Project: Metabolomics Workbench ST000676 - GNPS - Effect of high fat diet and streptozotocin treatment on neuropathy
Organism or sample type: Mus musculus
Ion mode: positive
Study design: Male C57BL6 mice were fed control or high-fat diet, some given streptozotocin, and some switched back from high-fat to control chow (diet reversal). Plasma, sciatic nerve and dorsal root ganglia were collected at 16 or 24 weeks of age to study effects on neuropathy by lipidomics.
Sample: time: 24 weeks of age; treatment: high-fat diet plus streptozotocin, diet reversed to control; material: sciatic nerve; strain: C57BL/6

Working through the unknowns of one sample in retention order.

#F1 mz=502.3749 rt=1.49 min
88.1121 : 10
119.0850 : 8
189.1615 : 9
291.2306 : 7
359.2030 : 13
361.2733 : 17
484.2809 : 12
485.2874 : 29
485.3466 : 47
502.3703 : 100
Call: Ion formula C27H52NO7+; adduct and structure open.

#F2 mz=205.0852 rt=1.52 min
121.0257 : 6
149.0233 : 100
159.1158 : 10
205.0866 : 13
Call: Likely Monobutyl phthalate, CCCCOC(=O)c1ccccc1C(=O)O (C12H14O4, [M+H-H2O]+). Likely class: Benzene and substituted derivatives. A better scan would help confirm this.
Chance of each structure for C12H14O4 [M+H-H2O]+: 0.75 Monobutyl phthalate, CCCCOC(=O)c1ccccc1C(=O)O | 0.25 none of these
Fragment ions: 205.0866 C12H13O3+ (precursor) | 149.0233 C8H5O3+ (piece *C(=O)c1ccccc1C(=O)O)

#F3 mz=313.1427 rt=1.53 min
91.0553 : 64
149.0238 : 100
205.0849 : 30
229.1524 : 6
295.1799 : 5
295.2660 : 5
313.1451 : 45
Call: [M+H]+ of C19H20O4; probably Benzyl butyl phthalate, CCCCOC(=O)c1ccccc1C(=O)OCc1ccccc1 or a near isomer. A better scan would help confirm this.
Chance of each structure for C19H20O4 [M+H]+: 0.85 Benzyl butyl phthalate, CCCCOC(=O)c1ccccc1C(=O)OCc1ccccc1 | 0.15 none of these
Fragment ions: 313.1451 C19H21O4+ (precursor) | 205.0849 C12H13O3+ | 149.0238 C8H5O3+ | 91.0553 C7H7+

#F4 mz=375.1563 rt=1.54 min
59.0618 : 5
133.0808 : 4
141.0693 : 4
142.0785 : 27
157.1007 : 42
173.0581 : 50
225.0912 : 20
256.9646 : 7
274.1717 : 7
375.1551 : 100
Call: C22H24NaO4+; most likely C22H24O4 as [M+Na]+. No structure assigned.
Fragment ions: 375.1551 C22H24NaO4+ (precursor) | 274.1717 C21H22+• | 225.0912 C15H13O2+ | 173.0581 C9H10NaO2+ | 157.1007 C12H13+ | 142.0785 C11H10+• | 141.0693 C11H9+

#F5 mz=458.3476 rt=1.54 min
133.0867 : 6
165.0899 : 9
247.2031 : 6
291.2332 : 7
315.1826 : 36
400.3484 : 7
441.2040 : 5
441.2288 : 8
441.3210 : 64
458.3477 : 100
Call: C25H48NO6+; most likely C25H44O6 as [M+NH4]+. No structure assigned. A better scan would help confirm this.
Chance of each structure for C25H44O6 [M+NH4]+: 0.16 CCCCCCCCCc1ccc(OCCOCCOCCOCCOCCO)cc1 | 0.05 CCCCCCC(C)(C)c1ccc(OCCOCCOCCOCCOCCO)cc1 | 0.79 none of these
Fragment ions: 458.3477 C25H48NO6+ (precursor) | 441.3210 C25H45O6+ (loss of NH3) | 165.0899 C10H13O2+

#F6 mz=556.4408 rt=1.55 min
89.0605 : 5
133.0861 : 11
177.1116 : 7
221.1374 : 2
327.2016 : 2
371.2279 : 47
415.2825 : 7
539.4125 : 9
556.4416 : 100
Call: [M+NH4]+ of C28H58O9; probably Octaethylene glycol monododecyl ether, CCCCCCCCCCCCOCCOCCOCCOCCOCCOCCOCCOCCO or a near isomer. Likely class: Organooxygen compounds.
Chance of each structure for C28H58O9 [M+NH4]+: 0.71 Octaethylene glycol monododecyl ether, CCCCCCCCCCCCOCCOCCOCCOCCOCCOCCOCCOCCO | 0.29 none of these
Fragment ions: 556.4416 C28H62NO9+ (precursor) | 539.4125 C28H59O9+ (loss of NH3) | 371.2279 C16H35O9+ | 327.2016 C14H31O8+ | 221.1374 C10H21O5+ | 177.1116 C8H17O4+ | 133.0861 C6H13O3+ | 89.0605 C4H9O2+

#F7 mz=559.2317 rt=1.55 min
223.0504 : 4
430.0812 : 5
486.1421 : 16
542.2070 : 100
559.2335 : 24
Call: Neutral losses: NH3 to 542.2070. Ranked ion formulas (unconfirmed): C25H39N2O10S+ 0.20; C28H36ClN4O6+ 0.09. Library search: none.

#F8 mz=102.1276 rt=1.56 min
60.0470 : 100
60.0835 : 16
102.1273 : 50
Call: Best ion formula, uncertain: C6H16N+.

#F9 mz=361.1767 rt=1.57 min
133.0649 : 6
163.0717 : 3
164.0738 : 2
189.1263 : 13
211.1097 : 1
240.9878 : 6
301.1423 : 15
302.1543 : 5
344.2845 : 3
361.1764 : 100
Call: Ion formula C22H26NaO3+; adduct and structure open. Another ion of the same compound would help confirm this.

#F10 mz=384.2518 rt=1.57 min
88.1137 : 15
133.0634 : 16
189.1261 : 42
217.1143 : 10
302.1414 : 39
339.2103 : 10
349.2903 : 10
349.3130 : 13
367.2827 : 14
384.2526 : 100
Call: Best ion formula, uncertain: C24H34NO3+. A better scan would help confirm this.

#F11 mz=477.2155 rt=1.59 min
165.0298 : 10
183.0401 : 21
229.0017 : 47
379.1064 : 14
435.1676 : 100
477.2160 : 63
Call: Best ion formula, uncertain: C22H39O7P2+.
Fragment ions: 477.2160 C22H39O7P2+ (precursor) | 435.1676 C19H33O7P2+ (loss of C3H6) | 379.1064 C15H25O7P2+ (loss of C7H14) | 229.0017 C5H11O6P2+ | 165.0298 C5H10O4P+

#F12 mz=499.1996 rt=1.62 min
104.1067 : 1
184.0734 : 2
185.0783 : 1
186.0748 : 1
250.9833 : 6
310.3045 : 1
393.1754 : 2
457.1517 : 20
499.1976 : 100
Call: Best ion formula, uncertain: C22H38NaO7P2+. Another ion of the same compound would help confirm this.
Fragment ions: 499.1976 C22H38NaO7P2+ (precursor) | 457.1517 C19H32NaO7P2+ (loss of C3H6) | 393.1754 C21H31O3P2+ | 250.9833 C5H10NaO6P2+ | 185.0783 C7H14NaO4+

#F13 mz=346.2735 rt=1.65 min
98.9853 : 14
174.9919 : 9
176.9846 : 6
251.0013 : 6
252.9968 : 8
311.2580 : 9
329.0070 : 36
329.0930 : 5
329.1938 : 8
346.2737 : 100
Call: Best ion formula, uncertain: C22H36NO2+. A better scan would help confirm this.

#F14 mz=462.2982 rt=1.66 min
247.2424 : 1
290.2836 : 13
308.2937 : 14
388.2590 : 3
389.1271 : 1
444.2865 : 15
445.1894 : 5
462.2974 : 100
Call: Neutral losses: H2O to 444.2865. Ranked ion formulas (unconfirmed): C23H45NO6P+ 0.81; C25H40N3O5+ 0.13. The first would be C23H44NO6P as [M+H]+. Assuming C23H45NO6P+: assigned ions: 444.2865 C23H43NO5P+, 388.2590 C20H39NO4P+, 308.2937 C20H38NO+, 290.2836 C20H36N+, 247.2424 C18H31+. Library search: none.

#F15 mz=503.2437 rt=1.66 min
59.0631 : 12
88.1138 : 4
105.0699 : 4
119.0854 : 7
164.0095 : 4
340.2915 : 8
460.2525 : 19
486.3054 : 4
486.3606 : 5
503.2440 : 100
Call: Small ions: 119.0854 C9H11+, 105.0699 C8H9+. Formula: undetermined. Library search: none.
